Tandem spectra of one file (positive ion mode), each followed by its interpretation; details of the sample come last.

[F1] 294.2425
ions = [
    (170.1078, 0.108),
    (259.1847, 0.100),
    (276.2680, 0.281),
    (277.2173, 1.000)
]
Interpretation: Tentative composition C18H32NO2+. Eluted at 3.8 min.

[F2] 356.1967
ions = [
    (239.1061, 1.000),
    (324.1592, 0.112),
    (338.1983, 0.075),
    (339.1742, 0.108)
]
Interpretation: Ranked ion formulas (unconfirmed): C20H26N3O3+ (score 0.22, explains 51%). Eluted at 3.3 min.

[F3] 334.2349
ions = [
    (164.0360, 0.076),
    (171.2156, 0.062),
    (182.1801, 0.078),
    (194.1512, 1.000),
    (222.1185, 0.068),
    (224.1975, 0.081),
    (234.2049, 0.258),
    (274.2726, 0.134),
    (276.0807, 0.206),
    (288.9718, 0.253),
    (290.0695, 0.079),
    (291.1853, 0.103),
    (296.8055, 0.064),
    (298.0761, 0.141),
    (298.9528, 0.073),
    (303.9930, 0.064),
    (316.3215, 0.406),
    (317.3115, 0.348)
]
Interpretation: Composition C18H33NNaO3+; not identified further. This ion alone may not settle the call. Eluted at 4.1 min.

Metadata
Sample origin: Homo sapiens
Sample metadata: material: plasma; extract: modified Folch chloroform/methanol; method: LC-MS positive mode, Orbitrap Velos, CSH column
Project: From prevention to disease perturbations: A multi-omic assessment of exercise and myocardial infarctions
